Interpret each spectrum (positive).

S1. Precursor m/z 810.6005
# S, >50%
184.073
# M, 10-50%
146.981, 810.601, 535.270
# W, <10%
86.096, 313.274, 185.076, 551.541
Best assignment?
Ion C46H85NO8P+, likely [M+H]+ of C46H84NO8P; structure open. Likely class: Glycerophospholipids. This scan alone may not settle the call. RT = 21.8 min

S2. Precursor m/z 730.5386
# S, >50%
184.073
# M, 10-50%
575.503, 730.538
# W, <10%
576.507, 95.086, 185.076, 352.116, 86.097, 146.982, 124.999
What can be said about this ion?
Fragment formulas: 575.503 C37H67O4+, 184.073 C5H15NO4P+. Ion C40H77NO8P+, likely [M+H]+ of C40H76NO8P; structure open. Likely class: Glycerophospholipids. RT = 21.8 min

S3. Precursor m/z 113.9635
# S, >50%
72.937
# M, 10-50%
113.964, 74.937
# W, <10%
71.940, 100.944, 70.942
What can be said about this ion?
Likely inorganic or metal-containing ion. RT = 22.3 min

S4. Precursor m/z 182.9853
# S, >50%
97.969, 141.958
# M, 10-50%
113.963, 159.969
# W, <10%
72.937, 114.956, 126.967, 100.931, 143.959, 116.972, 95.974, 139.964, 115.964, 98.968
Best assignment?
Likely inorganic or metal-containing ion. RT = 22.4 min

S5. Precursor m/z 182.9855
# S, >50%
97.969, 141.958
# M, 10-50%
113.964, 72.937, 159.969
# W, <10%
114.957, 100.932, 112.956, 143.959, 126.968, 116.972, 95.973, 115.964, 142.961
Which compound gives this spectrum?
Likely inorganic or metal-containing ion. RT = 22.4 min

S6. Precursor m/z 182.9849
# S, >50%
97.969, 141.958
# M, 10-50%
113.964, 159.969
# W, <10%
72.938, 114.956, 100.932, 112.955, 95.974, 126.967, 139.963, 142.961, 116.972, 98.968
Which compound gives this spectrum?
Likely inorganic or metal-containing ion. RT = 22.4 min

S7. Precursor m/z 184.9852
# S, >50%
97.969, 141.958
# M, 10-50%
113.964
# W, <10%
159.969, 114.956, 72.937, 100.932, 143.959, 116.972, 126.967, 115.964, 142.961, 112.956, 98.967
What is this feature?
Likely inorganic or metal-containing ion. RT = 22.4 min

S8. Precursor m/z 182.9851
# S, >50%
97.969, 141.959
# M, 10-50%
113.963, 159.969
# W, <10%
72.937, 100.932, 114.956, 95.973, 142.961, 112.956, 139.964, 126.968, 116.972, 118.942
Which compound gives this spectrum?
Likely inorganic or metal-containing ion. RT = 22.5 min

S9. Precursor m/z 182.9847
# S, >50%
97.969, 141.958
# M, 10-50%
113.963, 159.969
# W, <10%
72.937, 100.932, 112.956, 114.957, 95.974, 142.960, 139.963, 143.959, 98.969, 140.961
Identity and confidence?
Likely inorganic or metal-containing ion. RT = 22.5 min

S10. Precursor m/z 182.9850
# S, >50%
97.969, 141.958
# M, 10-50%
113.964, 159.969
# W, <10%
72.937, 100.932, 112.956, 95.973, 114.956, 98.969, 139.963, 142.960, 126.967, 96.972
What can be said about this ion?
Likely inorganic or metal-containing ion. RT = 22.6 min

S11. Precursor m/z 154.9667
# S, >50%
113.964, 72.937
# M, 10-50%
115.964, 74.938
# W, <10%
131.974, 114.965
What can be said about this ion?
Likely inorganic or metal-containing ion. RT = 22.6 min

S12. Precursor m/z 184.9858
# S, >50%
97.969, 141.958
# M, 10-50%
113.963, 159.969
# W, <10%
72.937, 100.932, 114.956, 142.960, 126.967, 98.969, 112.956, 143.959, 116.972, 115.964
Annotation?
Likely inorganic or metal-containing ion. RT = 22.6 min

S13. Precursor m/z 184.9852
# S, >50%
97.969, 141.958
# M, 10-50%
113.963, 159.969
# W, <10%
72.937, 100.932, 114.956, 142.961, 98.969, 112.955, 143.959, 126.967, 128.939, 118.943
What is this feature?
Likely inorganic or metal-containing ion. RT = 22.7 min

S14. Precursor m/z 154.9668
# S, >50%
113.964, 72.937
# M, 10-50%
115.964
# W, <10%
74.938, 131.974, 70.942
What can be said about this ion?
Likely inorganic or metal-containing ion. RT = 22.7 min

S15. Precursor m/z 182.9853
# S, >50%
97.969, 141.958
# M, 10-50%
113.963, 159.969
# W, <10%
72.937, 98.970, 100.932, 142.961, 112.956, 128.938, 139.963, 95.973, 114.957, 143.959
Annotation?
Likely inorganic or metal-containing ion. RT = 22.9 min

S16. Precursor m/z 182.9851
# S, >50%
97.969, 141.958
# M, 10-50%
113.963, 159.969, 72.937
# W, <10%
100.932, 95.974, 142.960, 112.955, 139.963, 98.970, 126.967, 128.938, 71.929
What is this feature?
Likely inorganic or metal-containing ion. RT = 23.0 min

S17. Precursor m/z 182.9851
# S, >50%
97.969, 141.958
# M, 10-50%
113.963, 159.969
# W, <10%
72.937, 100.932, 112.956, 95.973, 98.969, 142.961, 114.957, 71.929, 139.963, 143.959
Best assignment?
Likely inorganic or metal-containing ion. RT = 23.1 min

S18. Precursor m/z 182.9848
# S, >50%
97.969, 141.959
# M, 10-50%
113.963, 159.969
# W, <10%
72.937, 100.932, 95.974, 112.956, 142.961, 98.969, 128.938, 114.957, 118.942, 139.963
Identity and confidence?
Likely inorganic or metal-containing ion. RT = 23.1 min

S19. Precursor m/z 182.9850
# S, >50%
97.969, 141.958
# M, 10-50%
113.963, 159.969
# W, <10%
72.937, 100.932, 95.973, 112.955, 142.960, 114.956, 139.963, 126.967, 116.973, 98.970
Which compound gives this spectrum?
Likely inorganic or metal-containing ion. RT = 23.1 min

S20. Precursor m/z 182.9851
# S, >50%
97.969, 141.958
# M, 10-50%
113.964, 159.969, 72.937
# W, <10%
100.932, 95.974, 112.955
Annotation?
Likely inorganic or metal-containing ion. RT = 23.6 min

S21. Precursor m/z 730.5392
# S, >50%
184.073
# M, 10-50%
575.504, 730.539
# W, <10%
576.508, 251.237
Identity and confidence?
Fragments: 575.504 C37H67O4+, 251.237 C17H31O+, 184.073 C5H15NO4P+. Ion C40H77NO8P+, likely [M+H]+ of C40H76NO8P; structure open. Likely class: Glycerophospholipids. RT = 24.3 min.
Ranked candidates for C40H76NO8P [M+H]+: PE-NMe(18:1(11Z)/16:1(9Z)), CCCCCCC=CCCCCCCCCCC(=O)OCC(COP(=O)(O)OCCNC)OC(=O)CCCCCCCC=CCCCCCC 0.10; PE-NMe(16:1(9Z)/18:1(9Z)), CCCCCCC=CCCCCCCCC(=O)OCC(COP(=O)(O)OCCNC)OC(=O)CCCCCCCC=CCCCCCCCC 0.07; CCCCCCCC=CCCCCCCCC(=O)OCC(COP(=O)(O)OCCNC)OC(=O)CCCCCCCC=CCCCCCCC (in silico) 0.03; other 0.80

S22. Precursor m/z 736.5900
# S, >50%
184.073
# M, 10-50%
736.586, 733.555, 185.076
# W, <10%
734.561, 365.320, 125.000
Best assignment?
Main product ions: 184.073 C5H15NO4P+, 125.000 C2H6O4P+. A weak lead: PC O-32:0;O, C40H82NO8P, [M+H]+. RT = 25.0 min

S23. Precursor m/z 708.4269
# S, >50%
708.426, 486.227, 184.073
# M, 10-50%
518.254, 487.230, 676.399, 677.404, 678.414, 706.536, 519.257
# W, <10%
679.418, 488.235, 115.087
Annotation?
Neutral losses: CH2O to 678.414, CH4O to 676.399. RT = 25.0 min

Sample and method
Organism or sample type: Dactylospongia (sponge)
Run details: extract: dichloromethane-methanol (1:1); method: C18 reversed phase, positive ESI, Bruker ImpactII Qq-TOF; material: frozen sponge tissue; setting: Solomon Islands
Project: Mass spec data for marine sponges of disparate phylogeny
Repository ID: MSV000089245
